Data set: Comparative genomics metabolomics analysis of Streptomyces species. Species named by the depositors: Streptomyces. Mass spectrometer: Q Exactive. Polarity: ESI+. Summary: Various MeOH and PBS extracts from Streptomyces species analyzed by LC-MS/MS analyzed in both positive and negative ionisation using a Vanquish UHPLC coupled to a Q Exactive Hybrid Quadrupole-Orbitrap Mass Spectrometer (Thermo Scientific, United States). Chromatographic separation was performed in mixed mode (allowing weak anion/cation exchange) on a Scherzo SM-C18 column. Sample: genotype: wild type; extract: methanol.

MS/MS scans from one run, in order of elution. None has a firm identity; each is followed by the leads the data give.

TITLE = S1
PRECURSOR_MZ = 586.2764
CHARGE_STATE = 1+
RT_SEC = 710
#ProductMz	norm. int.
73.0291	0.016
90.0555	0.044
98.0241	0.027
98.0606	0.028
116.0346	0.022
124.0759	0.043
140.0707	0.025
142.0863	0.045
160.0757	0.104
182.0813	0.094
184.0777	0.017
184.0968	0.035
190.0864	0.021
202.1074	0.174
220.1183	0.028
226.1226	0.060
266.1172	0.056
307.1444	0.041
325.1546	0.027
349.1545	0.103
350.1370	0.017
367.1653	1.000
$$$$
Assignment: Small ions: 160.0757 C10H10NO+. Tentative formulas, best first: C30H40N3O9+, score 0.10.

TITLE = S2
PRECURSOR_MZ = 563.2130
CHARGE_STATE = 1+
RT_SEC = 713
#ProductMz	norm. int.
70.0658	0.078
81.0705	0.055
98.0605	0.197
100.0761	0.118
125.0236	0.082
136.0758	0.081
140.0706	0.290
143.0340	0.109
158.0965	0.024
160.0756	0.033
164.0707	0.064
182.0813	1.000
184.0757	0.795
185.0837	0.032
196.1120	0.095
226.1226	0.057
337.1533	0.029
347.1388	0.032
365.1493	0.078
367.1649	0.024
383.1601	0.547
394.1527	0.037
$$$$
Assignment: Small ions: 143.0340 C6H7O4+, 140.0706 C7H10NO2+, 136.0758 C8H10NO+, 125.0236 C6H5O3+, 100.0761 C5H10NO+, 98.0605 C5H8NO+, 81.0705 C6H9+.

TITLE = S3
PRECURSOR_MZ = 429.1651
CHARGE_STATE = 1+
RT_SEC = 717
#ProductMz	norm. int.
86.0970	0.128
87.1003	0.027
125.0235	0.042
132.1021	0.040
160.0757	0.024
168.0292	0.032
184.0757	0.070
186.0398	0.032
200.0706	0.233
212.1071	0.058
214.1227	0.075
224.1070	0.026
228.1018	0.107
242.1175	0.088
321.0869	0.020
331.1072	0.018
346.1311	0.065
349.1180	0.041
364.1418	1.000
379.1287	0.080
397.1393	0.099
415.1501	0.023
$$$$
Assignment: Small ions: 86.0970 C5H12N+. Tentative formulas, best first: C22H25N2O7+, score 0.35.

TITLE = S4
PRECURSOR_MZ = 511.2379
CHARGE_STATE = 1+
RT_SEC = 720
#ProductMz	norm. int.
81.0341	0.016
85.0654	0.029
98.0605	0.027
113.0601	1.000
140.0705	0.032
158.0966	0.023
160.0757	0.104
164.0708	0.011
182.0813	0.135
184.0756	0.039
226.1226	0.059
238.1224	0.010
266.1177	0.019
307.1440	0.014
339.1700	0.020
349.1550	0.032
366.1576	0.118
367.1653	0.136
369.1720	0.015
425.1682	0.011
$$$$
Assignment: Small ions: 160.0757 C10H10NO+, 113.0601 C6H9O2+.

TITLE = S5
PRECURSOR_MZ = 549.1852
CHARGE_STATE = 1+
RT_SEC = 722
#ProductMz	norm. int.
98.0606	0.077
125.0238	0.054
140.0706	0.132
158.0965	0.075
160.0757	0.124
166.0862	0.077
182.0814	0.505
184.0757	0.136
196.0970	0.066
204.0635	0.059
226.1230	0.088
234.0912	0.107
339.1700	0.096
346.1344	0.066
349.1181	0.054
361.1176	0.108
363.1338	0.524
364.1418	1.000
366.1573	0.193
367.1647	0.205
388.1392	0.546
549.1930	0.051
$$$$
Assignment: Small ions: 160.0757 C10H10NO+, 158.0965 C11H12N+, 140.0706 C7H10NO2+, 125.0238 C6H5O3+, 98.0606 C5H8NO+.

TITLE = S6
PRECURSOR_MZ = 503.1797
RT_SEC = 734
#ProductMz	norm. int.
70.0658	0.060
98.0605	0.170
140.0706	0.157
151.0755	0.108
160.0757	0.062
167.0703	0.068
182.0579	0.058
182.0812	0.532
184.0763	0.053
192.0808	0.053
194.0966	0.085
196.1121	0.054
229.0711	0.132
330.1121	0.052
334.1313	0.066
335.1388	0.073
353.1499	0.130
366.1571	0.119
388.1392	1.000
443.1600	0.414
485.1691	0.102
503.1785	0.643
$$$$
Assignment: Best ion formula, uncertain: C26H28N2NaO7+. Another ion of the same compound would help confirm this. Estimated probability 0.67.
Peak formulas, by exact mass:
  70.0658: C4H8N+
  98.0605: C5H8NO+
  140.0706: C7H10NO2+
  151.0755: C9H11O2+
  160.0757: C10H10NO+
  167.0703: C9H11O3+
  182.0579: C10H9NNaO+
  182.0812: C9H12NO3+
  184.0763: C12H10NO+
  192.0808: C14H10N+
  194.0966: C14H12N+
  196.1121: C14H14N+
  229.0711: C10H13O6+
  335.1388: C20H19N2O3+
  353.1499: C20H21N2O4+
  388.1392: C20H22NO7+
  485.1691: C26H26N2NaO6+
  503.1785: C26H28N2NaO7+ (precursor)

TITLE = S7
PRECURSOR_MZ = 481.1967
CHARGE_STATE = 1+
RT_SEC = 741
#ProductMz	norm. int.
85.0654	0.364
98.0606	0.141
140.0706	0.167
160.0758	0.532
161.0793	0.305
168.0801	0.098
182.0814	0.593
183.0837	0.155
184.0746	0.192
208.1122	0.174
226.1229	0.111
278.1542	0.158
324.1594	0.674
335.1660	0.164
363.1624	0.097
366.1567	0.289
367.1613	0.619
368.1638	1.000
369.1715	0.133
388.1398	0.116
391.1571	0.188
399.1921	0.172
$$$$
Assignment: Best ion formula, uncertain: C26H29N2O7+. This scan alone may not settle the call. Estimated probability 0.69.
Peak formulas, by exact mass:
  85.0654: C5H9O+
  98.0606: C5H8NO+
  140.0706: C7H10NO2+
  160.0758: C10H10NO+
  182.0814: C9H12NO3+
  208.1122: C15H14N+
  226.1229: C15H16NO+
  278.1542: C19H20NO+
  324.1594: C20H22NO3+
  369.1715: C22H25O5+
  388.1398: C20H22NO7+
  399.1921: C22H27N2O5+

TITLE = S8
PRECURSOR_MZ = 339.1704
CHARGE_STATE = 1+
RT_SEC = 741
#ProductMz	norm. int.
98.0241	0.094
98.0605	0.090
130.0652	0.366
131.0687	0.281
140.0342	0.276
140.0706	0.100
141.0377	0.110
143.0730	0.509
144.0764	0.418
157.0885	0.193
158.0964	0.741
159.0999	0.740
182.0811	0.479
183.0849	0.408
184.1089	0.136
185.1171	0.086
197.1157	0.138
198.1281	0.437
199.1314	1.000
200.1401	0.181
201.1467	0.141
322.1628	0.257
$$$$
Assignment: Best ion formula, uncertain: C20H23N2O3+.

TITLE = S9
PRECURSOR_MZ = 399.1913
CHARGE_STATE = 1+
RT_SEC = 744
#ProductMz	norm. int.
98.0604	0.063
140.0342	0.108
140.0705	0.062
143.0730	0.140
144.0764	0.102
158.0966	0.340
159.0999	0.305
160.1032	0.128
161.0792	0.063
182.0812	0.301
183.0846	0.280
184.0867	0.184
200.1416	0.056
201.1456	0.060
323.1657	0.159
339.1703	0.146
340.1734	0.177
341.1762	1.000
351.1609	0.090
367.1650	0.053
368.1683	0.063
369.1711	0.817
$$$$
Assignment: Neutral losses: C2H4O2 to 339.1703. Tentative formulas, best first: C22H27N2O5+, score 0.72. Top candidate: [M+H]+ of C22H26N2O5. Under C22H27N2O5+: fragment formulas: 367.1650 C21H23N2O4+, 341.1762 C21H25O4+, 339.1703 C20H23N2O3+, 323.1657 C21H23O3+, 182.0812 C9H12NO3+, 158.0966 C11H12N+, 140.0705 C7H10NO2+, 140.0342 C6H6NO3+, 98.0604 C5H8NO+.

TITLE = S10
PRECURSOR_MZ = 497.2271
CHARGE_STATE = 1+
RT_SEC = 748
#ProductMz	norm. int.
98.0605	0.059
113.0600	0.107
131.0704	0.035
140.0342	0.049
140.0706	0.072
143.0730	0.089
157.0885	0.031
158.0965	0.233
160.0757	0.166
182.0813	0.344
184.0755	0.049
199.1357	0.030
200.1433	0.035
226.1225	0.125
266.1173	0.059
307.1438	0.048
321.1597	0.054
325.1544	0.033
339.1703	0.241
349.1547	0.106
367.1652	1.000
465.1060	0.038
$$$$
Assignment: Small ions: 160.0757 C10H10NO+, 158.0965 C11H12N+, 140.0706 C7H10NO2+, 113.0600 C6H9O2+, 98.0605 C5H8NO+.

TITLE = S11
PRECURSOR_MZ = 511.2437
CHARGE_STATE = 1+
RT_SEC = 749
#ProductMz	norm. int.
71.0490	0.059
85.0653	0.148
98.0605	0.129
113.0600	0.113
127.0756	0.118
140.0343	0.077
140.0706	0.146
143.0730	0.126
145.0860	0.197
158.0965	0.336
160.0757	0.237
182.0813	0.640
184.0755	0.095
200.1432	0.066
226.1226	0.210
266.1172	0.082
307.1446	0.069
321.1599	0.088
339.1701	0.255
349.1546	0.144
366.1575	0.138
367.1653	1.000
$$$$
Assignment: Tentative formulas, best first: C28H35N2O7+, score 0.88. Top candidate: [M+H]+ of C28H34N2O7. Under C28H35N2O7+: fragments: 367.1653 C21H23N2O4+, 349.1546 C21H21N2O3+, 339.1701 C20H23N2O3+, 321.1599 C20H21N2O2+, 307.1446 C19H19N2O2+, 266.1172 C17H16NO2+, 226.1226 C15H16NO+, 200.1432 C14H18N+, 184.0755 C12H10NO+, 182.0813 C9H12NO3+, 160.0757 C10H10NO+, 158.0965 C11H12N+, 145.0860 C7H13O3+, 140.0706 C7H10NO2+, 140.0343 C6H6NO3+, 127.0756 C7H11O2+, 113.0600 C6H9O2+, 98.0605 C5H8NO+, 85.0653 C5H9O+, 71.0490 C4H7O+.

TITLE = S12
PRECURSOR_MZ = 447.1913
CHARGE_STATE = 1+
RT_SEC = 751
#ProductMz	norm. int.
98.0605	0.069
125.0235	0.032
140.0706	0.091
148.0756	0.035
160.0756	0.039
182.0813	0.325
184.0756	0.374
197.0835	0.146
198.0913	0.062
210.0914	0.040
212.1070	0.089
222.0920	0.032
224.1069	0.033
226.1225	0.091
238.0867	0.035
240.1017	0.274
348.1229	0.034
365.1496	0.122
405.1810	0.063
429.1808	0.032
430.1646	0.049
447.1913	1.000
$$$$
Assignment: Neutral losses: NH3 to 430.1646, C2H2O to 405.1810. Tentative formulas, best first: C26H27N2O5+, score 0.89; C18H31N4O7S+, score 0.10. Top candidate: [M+H]+ of C26H26N2O5. Under C26H27N2O5+: main product ions: 429.1808 C26H25N2O4+, 405.1810 C24H25N2O4+, 365.1496 C21H21N2O4+, 348.1229 C21H18NO4+, 240.1017 C15H14NO2+, 238.0867 C15H12NO2+, 226.1225 C15H16NO+, 224.1069 C15H14NO+, 222.0920 C15H12NO+, 212.1070 C14H14NO+, 210.0914 C14H12NO+, 198.0913 C13H12NO+, 184.0756 C12H10NO+, 182.0813 C9H12NO3+, 160.0756 C10H10NO+, 148.0756 C9H10NO+, 140.0706 C7H10NO2+, 125.0235 C6H5O3+, 98.0605 C5H8NO+.

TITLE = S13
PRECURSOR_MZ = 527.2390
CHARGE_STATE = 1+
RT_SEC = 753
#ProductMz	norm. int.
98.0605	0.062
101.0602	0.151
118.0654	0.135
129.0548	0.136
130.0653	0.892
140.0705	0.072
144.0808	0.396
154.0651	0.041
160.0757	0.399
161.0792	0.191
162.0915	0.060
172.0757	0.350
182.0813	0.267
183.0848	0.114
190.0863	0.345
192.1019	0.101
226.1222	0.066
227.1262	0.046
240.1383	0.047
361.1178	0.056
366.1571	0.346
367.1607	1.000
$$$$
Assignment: Small ions: 172.0757 C11H10NO+, 160.0757 C10H10NO+, 144.0808 C10H10N+, 140.0705 C7H10NO2+, 130.0653 C9H8N+, 129.0548 C6H9O3+, 118.0654 C8H8N+, 101.0602 C5H9O2+, 98.0605 C5H8NO+. Often a marker: 130.0653 (indole methylene); isomers are possible.

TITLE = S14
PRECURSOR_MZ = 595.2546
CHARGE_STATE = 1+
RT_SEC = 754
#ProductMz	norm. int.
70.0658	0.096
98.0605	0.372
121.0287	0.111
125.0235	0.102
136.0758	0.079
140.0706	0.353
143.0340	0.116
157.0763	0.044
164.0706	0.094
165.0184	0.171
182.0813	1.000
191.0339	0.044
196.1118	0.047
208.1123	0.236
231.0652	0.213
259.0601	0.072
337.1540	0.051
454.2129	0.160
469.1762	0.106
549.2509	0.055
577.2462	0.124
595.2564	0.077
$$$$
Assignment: Neutral losses: H2O to 577.2462. Small ions: 143.0340 C6H7O4+, 140.0706 C7H10NO2+, 136.0758 C8H10NO+, 125.0235 C6H5O3+, 98.0605 C5H8NO+. Tentative formulas, best first: C34H35N4O6+, score 0.15.

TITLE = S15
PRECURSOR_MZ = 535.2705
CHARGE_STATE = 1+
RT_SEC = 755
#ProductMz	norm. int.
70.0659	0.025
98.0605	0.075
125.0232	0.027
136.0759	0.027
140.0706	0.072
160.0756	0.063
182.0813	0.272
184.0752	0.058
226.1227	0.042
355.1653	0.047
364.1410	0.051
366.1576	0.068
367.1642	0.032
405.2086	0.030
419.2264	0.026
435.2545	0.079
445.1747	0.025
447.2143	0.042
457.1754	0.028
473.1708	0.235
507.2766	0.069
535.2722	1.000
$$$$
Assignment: Neutral losses: CO to 507.2766. Small ions: 160.0756 C10H10NO+, 140.0706 C7H10NO2+, 136.0759 C8H10NO+, 125.0232 C6H5O3+, 98.0605 C5H8NO+.

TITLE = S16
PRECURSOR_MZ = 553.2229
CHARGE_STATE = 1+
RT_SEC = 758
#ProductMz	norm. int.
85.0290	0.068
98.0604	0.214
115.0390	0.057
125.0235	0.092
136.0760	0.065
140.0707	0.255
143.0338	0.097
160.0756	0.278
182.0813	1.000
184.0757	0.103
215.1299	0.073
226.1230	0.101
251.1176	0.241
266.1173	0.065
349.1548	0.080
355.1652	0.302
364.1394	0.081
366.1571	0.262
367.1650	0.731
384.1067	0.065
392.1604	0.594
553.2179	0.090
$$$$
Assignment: Small ions: 160.0756 C10H10NO+, 140.0707 C7H10NO2+, 136.0760 C8H10NO+, 125.0235 C6H5O3+, 115.0390 C5H7O3+, 98.0604 C5H8NO+, 85.0290 C4H5O2+.

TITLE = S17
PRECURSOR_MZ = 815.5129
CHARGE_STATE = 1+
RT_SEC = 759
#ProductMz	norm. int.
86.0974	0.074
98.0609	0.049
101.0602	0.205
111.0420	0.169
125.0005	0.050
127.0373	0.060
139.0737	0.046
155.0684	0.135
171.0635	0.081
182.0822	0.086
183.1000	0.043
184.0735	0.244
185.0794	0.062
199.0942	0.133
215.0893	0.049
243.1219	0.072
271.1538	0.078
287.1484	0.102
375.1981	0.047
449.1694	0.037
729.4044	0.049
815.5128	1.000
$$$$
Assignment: Small ions: 101.0602 C5H9O2+.

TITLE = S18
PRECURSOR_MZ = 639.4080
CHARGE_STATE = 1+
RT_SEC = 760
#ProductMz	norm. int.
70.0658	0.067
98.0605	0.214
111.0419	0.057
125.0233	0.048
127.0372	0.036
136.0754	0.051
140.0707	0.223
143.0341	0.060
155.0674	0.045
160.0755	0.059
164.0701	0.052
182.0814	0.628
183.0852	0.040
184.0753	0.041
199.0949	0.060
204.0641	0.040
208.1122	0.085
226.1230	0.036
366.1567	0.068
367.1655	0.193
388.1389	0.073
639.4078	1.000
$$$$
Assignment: Small ions: 143.0341 C6H7O4+, 140.0707 C7H10NO2+, 125.0233 C6H5O3+, 98.0605 C5H8NO+.

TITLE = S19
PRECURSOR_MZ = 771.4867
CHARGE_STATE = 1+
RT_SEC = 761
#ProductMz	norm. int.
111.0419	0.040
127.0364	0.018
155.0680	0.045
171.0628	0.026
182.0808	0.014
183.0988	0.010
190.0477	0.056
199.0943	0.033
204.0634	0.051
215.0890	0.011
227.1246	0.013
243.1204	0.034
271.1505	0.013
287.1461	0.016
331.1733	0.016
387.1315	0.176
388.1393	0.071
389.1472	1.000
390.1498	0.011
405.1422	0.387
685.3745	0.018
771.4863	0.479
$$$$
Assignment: Best ion formula, uncertain: C39H72NaO13+. Another ion of the same compound would help confirm this.

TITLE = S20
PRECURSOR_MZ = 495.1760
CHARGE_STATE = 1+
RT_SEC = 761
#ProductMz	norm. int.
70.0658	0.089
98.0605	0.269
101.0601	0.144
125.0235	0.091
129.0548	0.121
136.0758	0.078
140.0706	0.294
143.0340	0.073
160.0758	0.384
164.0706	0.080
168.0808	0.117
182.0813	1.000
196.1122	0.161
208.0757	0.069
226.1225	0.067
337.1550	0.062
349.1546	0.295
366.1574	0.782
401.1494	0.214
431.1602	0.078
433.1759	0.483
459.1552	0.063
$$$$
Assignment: Probably not a sample metabolite as such: calcium adduct ion, CaC16H38NO11Cl+. Estimated probability 0.62.

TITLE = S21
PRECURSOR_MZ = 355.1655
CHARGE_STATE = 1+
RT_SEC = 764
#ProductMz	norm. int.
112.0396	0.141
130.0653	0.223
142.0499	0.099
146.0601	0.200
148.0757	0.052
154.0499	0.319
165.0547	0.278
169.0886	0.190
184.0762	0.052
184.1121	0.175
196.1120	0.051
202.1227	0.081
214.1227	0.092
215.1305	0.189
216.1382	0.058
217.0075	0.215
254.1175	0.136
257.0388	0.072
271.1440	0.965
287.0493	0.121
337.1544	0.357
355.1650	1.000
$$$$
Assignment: Probably not a sample metabolite as such: calcium adduct ion, CaC14H27N4O4+. Estimated probability 0.52.

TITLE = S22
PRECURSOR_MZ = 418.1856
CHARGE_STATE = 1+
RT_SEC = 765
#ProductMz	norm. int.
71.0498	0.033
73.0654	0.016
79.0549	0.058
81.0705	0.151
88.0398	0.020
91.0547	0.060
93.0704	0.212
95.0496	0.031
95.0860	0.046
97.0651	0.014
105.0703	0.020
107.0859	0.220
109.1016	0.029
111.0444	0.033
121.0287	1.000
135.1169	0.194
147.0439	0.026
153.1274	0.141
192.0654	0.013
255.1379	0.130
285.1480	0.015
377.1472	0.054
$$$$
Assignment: Tentative formulas, best first: C22H28NO7+, score 0.73. Under C22H28NO7+: fragment formulas: 255.1379 C17H19O2+, 153.1274 C10H17O+, 135.1169 C10H15+, 121.0287 C7H5O2+, 107.0859 C8H11+, 95.0860 C7H11+, 93.0704 C7H9+, 91.0547 C7H7+, 81.0705 C6H9+, 79.0549 C6H7+.
